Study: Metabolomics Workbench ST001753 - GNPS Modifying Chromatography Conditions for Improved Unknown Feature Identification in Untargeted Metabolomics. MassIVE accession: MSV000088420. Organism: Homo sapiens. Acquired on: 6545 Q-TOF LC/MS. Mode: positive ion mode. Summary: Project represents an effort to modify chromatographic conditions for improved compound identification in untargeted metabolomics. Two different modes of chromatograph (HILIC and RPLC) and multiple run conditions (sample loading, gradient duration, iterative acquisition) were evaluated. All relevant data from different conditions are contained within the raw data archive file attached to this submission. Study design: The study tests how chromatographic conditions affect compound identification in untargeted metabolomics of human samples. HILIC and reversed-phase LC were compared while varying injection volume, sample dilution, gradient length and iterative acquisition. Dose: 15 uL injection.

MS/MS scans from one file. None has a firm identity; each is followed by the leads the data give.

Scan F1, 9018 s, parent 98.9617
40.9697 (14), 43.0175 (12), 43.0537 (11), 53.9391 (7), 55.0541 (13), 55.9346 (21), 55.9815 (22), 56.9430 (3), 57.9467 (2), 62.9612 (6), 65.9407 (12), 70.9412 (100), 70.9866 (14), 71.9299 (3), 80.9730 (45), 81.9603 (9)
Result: Likely inorganic or metal-containing ion. (p = 0.80)

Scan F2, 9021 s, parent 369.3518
57.0699 (30, C4H9+), 67.0535 (15, C5H7+), 71.0866 (26), 81.0699 (16, C6H9+), 83.0849 (17, C6H11+), 95.0852 (23, C7H11+), 97.1002 (35, C7H13+), 109.1022 (24), 123.1172 (28, C9H15+), 135.1171 (22, C10H15+), 147.1167 (54, C11H15+), 161.1313 (88, C12H17+), 173.1295 (16), 175.1475 (24, C13H19+ (loss of C14H26)), 215.1767 (14), 257.2251 (22, C19H29+ (loss of C8H16)), 338.1726 (16), 369.3524 (100, C27H45+ precursor)
Result: Tentatively 5-beta-cholestan-3-beta,6-beta-diol, CC(C)CCCC(C)C1CCC2C3CC(O)C4CC(O)CCC4(C)C3CCC12C or a related isomer (C27H48O2, [M+H-2H2O]+). (p = 0.64).
Ranked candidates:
  Cholesterol, CC(C)CCCC(C)C1CCC2C3CC=C4CC(O)CCC4(C)C3CCC12C as [M+H-H2O]+: 0.30
  5-beta-cholestan-3-beta,6-beta-diol, CC(C)CCCC(C)C1CCC2C3CC(O)C4CC(O)CCC4(C)C3CCC12C as [M+H-2H2O]+: 0.05
  not listed: 0.65

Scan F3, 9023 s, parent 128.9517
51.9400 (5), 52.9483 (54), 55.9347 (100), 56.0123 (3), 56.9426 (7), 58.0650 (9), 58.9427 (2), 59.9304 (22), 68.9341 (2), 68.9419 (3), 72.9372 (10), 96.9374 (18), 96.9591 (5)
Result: Likely inorganic or metal-containing ion. (p = 0.80)

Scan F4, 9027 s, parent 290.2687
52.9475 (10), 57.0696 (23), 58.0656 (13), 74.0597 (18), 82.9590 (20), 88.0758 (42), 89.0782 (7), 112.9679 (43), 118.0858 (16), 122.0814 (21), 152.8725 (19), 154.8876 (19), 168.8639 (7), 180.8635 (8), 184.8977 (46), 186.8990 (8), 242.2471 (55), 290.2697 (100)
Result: Best ion formula, uncertain: C16H36NO3+.

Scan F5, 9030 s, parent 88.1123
41.0390 (52, C3H5+ (loss of C2H9N)), 42.0472 (3), 43.0547 (56, C3H7+ (loss of C2H7N)), 44.0504 (11), 46.0657 (100, C2H8N+ (loss of C3H6)), 55.9354 (5), 55.9581 (7), 58.0660 (3), 59.9292 (2), 60.0811 (10, C3H10N+ (loss of C2H4)), 69.9351 (3), 88.1120 (7, C5H14N+ precursor)
Result: Ion C5H14N+, likely [M+H]+ of C5H13N; structure open. Likely class: Organonitrogen compounds. (p = 0.89).
Ranked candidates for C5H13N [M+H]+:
  N-ethylpropan-1-amine, CCCNCC: 0.16
  N,N-dimethylpropan-1-amine, CCCN(C)C: 0.08
  N-ethylpropan-2-amine, CCNC(C)C: 0.04
  methanidyl-methyl-propan-2-ylazanium, [CH2-][NH+](C)C(C)C: 0.03
  not listed: 0.69

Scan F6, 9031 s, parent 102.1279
40.9694 (2), 41.0392 (9, C3H5+ (loss of C3H11N)), 44.0497 (16, C2H6N+ (loss of C4H10)), 46.0657 (53, C2H8N+ (loss of C4H8)), 55.9577 (3), 57.0699 (4), 57.9345 (3), 58.0655 (100, C3H8N+ (loss of C3H8)), 69.9425 (3), 71.9527 (3), 72.0809 (18, C4H10N+ (loss of C2H6)), 73.9372 (8), 74.0967 (60, C4H12N+ (loss of C2H4)), 102.1275 (43, C6H16N+ precursor)
Result: [M+H]+ of C6H15N, probably Triethylamine, CCN(CC)CC. Likely class: Organonitrogen compounds. (p = 0.80).
Ranked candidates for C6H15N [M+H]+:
  Triethylamine, CCN(CC)CC: 0.80
  not listed: 0.20

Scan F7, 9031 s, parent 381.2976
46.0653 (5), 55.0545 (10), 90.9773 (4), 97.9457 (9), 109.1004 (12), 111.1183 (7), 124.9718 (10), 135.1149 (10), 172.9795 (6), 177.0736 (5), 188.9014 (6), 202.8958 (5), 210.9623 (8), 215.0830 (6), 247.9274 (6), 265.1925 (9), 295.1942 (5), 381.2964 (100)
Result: Best ion formula, uncertain: C21H42NaO4+.

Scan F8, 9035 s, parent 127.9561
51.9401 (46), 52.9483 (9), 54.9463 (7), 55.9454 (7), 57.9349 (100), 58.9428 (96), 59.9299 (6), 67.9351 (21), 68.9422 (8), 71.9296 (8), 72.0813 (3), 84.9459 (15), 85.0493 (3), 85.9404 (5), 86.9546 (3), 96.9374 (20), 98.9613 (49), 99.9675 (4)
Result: Likely inorganic or metal-containing ion. (p = 0.80)
